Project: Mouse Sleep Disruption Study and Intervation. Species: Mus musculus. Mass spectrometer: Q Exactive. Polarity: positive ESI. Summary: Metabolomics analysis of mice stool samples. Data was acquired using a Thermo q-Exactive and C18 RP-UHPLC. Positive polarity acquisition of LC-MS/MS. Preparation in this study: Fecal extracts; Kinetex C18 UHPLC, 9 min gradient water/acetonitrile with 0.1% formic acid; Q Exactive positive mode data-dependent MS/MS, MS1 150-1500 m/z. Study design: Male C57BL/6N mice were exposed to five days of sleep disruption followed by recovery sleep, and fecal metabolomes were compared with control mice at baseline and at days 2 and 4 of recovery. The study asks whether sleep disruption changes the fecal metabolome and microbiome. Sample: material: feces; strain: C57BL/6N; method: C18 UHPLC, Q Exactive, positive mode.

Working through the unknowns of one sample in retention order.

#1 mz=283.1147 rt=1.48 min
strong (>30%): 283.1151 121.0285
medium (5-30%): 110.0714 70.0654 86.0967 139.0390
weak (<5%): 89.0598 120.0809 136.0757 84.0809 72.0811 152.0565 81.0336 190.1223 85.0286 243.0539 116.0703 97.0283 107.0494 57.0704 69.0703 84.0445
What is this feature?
By mass alone: 120.0809 C8H10N+, 116.0703 C5H10NO2+, 89.0598 C4H9O2+, 85.0286 C4H5O2+, 84.0809 C5H10N+, 81.0336 C5H5O+, 72.0811 C4H10N+, 70.0654 C4H8N+. Often a marker: 89.0598 (polyethylene glycol unit), 70.0654 (proline immonium); isomers are possible.

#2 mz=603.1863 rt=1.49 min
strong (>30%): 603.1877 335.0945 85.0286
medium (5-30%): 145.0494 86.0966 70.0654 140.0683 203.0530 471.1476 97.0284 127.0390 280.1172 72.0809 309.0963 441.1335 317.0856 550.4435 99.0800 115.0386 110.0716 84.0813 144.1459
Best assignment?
Precursor loses C6H10O5 to 441.1335. By mass alone: 115.0386 C5H7O3+, 86.0966 C5H12N+, 85.0286 C4H5O2+, 84.0813 C5H10N+, 72.0809 C4H10N+, 70.0654 C4H8N+. Often a marker: 86.0966 (leucine or isoleucine immonium), 84.0813 (lysine or pipecolate immonium), 70.0654 (proline immonium); isomers are possible.

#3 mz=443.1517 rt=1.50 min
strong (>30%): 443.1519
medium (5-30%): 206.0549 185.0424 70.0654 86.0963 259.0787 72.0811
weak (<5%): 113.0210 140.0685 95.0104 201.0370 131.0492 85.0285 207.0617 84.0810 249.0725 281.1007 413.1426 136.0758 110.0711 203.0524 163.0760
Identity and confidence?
Precursor loses C6H10O5 to 281.1007. By mass alone: 136.0758 C8H10NO+, 110.0711 C5H8N3+, 86.0963 C5H12N+, 85.0285 C4H5O2+, 84.0810 C5H10N+, 72.0811 C4H10N+, 70.0654 C4H8N+. Often a marker: 86.0963 (leucine or isoleucine immonium), 70.0654 (proline immonium); isomers are possible. Formula candidates: C16H23N6O9+, score 0.12.

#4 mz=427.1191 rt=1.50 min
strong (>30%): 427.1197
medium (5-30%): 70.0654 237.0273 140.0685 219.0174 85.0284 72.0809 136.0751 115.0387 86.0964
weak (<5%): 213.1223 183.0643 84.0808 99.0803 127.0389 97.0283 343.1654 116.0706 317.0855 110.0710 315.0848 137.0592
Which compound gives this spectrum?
By mass alone: 116.0706 C5H10NO2+, 115.0387 C5H7O3+, 110.0710 C5H8N3+, 86.0964 C5H12N+, 85.0284 C4H5O2+, 84.0808 C5H10N+, 72.0809 C4H10N+, 70.0654 C4H8N+. Often a marker: 110.0710 (histidine immonium), 86.0964 (leucine or isoleucine immonium), 84.0808 (lysine or pipecolate immonium); isomers are possible.

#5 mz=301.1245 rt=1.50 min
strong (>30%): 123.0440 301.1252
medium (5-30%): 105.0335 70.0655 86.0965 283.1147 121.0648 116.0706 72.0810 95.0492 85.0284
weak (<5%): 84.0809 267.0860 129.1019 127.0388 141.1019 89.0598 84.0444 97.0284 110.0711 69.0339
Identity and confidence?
Precursor loses H2O to 283.1147. By mass alone: 86.0965 C5H12N+, 85.0284 C4H5O2+, 72.0810 C4H10N+, 70.0655 C4H8N+.

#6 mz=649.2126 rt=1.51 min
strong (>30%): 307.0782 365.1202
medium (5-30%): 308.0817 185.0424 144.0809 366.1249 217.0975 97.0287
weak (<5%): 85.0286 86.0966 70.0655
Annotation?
By mass alone: 144.0809 C10H10N+, 97.0287 C5H5O2+.

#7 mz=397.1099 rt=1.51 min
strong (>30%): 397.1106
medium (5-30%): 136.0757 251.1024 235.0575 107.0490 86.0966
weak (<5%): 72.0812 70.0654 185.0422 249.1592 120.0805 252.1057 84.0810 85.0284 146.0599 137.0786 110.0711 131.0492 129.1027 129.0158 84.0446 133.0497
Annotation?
Precursor loses C6H10O5 to 235.0575. By mass alone: 129.1027 C6H13N2O+, 120.0805 C8H10N+, 110.0711 C5H8N3+, 86.0966 C5H12N+, 85.0284 C4H5O2+, 84.0810 C5H10N+, 72.0812 C4H10N+, 70.0654 C4H8N+. Often a marker: 120.0805 (phenylalanine immonium), 86.0966 (leucine or isoleucine immonium), 84.0810 (lysine or pipecolate immonium); isomers are possible. Formula candidates: C14H17N6O8+, score 0.19.

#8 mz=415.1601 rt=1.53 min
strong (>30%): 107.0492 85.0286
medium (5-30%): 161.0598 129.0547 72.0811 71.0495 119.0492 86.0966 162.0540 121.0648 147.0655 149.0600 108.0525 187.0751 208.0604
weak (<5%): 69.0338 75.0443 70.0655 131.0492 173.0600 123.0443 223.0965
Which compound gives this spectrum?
Main product ions: 161.0598 C10H9O2+, 129.0547 C6H9O3+, 107.0492 C7H7O+, 85.0286 C4H5O2+. Best ion formula, uncertain: C19H27O10+. Estimated probability 0.61.

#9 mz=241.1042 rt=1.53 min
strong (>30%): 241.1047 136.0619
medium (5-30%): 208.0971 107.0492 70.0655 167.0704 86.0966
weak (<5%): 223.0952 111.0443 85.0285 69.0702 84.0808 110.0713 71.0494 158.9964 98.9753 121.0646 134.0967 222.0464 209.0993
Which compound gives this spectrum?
By mass alone: 86.0966 C5H12N+.

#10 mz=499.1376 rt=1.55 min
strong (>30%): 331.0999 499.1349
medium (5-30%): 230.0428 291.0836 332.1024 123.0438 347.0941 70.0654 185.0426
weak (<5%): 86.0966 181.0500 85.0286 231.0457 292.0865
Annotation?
By mass alone: 70.0654 C4H8N+. Formula candidates: C21H27N2O10S+, score 0.10.

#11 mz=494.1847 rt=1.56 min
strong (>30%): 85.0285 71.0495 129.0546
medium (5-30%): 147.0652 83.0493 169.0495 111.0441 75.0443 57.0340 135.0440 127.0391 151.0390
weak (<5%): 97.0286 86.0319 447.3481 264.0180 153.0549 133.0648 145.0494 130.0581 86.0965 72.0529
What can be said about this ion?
Fragment formulas: 147.0652 C6H11O4+, 129.0546 C6H9O3+, 85.0285 C4H5O2+, 71.0495 C4H7O+. Tentatively COc1cc(C(=O)O)ccc1OC1OC(CO)C(O)C(O)C1OC1OC(C)C(O)C(O)C1O or a related isomer (C20H28O13, [M+NH4]+). Estimated probability 0.52.

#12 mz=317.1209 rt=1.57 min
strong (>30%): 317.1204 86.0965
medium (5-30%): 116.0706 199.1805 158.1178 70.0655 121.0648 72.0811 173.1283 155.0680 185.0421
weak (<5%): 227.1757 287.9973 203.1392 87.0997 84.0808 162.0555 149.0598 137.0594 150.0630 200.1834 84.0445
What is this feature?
Precursor loses C6H10O5 to 155.0680. By mass alone: 158.1178 C8H16NO2+, 116.0706 C5H10NO2+, 86.0965 C5H12N+, 84.0808 C5H10N+, 72.0811 C4H10N+, 70.0655 C4H8N+. Often a marker: 86.0965 (leucine or isoleucine immonium), 70.0655 (proline immonium); isomers are possible.

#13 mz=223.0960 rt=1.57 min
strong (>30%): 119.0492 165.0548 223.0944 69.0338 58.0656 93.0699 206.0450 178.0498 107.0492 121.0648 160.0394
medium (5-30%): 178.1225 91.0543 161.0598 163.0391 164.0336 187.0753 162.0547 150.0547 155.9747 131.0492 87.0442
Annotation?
Precursor loses 2 H2O to 187.0753, C5H8O4 to 91.0543. By mass alone: 93.0699 C7H9+, 91.0543 C7H7+, 87.0442 C4H7O2+, 69.0338 C4H5O+, 58.0656 C3H8N+. Often a marker: 91.0543 (benzyl or tropylium); isomers are possible.

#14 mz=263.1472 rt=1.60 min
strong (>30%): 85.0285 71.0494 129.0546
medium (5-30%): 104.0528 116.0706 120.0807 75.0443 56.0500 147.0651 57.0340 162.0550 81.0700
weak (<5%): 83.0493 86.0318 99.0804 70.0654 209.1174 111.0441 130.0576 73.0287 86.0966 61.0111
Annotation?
By mass alone: 120.0807 C8H10N+, 116.0706 C5H10NO2+, 85.0285 C4H5O2+, 81.0700 C6H9+, 75.0443 C3H7O2+, 71.0494 C4H7O+, 57.0340 C3H5O+, 56.0500 C3H6N+.

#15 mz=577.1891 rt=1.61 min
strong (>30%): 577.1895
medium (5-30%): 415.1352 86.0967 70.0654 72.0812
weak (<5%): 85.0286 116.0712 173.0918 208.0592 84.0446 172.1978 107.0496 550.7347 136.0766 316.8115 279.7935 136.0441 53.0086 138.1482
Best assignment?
Precursor loses C6H10O5 to 415.1352. By mass alone: 173.0918 C7H13N2O3+, 116.0712 C5H10NO2+, 107.0496 C7H7O+, 86.0967 C5H12N+, 85.0286 C4H5O2+, 84.0446 C4H6NO+, 72.0812 C4H10N+, 70.0654 C4H8N+. Often a marker: 86.0967 (leucine or isoleucine immonium), 84.0446 (glutamate or glutamine fragment), 70.0654 (proline immonium); isomers are possible.

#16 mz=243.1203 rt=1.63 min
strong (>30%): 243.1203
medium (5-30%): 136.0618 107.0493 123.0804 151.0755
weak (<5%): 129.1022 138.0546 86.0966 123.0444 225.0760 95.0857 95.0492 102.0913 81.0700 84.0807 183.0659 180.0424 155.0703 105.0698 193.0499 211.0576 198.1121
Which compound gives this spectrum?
By mass alone: 105.0698 C8H9+, 86.0966 C5H12N+, 84.0807 C5H10N+, 81.0700 C6H9+. Often a marker: 86.0966 (leucine or isoleucine immonium); isomers are possible.

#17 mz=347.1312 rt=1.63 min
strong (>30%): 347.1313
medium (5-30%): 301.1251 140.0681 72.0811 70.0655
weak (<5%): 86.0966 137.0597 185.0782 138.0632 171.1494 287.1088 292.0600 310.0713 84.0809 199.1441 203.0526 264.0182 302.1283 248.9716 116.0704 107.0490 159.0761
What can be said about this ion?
Precursor loses CH2O2 to 301.1251, C6H10O5 to 185.0782. By mass alone: 159.0761 C6H11N2O3+, 116.0704 C5H10NO2+, 86.0966 C5H12N+, 84.0809 C5H10N+, 72.0811 C4H10N+, 70.0655 C4H8N+. Often a marker: 86.0966 (leucine or isoleucine immonium), 84.0809 (lysine or pipecolate immonium), 70.0655 (proline immonium); isomers are possible.

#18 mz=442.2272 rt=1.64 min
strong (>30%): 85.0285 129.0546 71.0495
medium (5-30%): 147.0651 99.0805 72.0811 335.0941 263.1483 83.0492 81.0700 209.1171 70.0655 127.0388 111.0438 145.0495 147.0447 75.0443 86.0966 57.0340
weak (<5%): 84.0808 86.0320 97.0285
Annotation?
Assigned ions: 263.1483 C12H23O6+, 147.0651 C6H11O4+, 129.0546 C6H9O3+, 99.0805 C6H11O+, 85.0285 C4H5O2+, 71.0495 C4H7O+. C18H36NO11+; most likely C18H32O11 as [M+NH4]+. No structure assigned. Estimated probability 0.82.

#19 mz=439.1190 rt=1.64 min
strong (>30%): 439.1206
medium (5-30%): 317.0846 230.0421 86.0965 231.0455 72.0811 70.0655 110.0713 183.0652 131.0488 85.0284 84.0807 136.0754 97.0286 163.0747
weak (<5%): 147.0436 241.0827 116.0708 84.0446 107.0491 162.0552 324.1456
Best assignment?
By mass alone: 116.0708 C5H10NO2+, 97.0286 C5H5O2+, 86.0965 C5H12N+, 85.0284 C4H5O2+, 84.0807 C5H10N+, 84.0446 C4H6NO+, 72.0811 C4H10N+, 70.0655 C4H8N+. Often a marker: 86.0965 (leucine or isoleucine immonium), 84.0807 (lysine or pipecolate immonium), 70.0655 (proline immonium); isomers are possible.

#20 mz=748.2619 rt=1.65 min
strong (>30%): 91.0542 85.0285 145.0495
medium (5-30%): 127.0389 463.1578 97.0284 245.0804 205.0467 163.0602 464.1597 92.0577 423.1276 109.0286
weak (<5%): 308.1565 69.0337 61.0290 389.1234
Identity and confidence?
By mass alone: 109.0286 C6H5O2+, 91.0542 C7H7+, 85.0285 C4H5O2+. Often a marker: 91.0542 (benzyl or tropylium); isomers are possible.

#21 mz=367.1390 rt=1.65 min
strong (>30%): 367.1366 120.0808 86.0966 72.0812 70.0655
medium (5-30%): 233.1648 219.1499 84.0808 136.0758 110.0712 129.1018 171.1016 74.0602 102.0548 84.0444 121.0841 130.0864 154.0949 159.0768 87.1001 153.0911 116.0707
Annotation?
By mass alone: 136.0758 C8H10NO+, 120.0808 C8H10N+, 102.0548 C4H8NO2+, 86.0966 C5H12N+, 84.0808 C5H10N+, 74.0602 C3H8NO+, 72.0812 C4H10N+, 70.0655 C4H8N+. Often a marker: 120.0808 (phenylalanine immonium), 86.0966 (leucine or isoleucine immonium), 84.0808 (lysine or pipecolate immonium); isomers are possible.

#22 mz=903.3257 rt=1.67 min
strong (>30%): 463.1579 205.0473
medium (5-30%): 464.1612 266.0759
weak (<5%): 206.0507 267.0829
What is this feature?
Best ion formula, uncertain: C42H56NaO20+. Estimated probability 0.86.
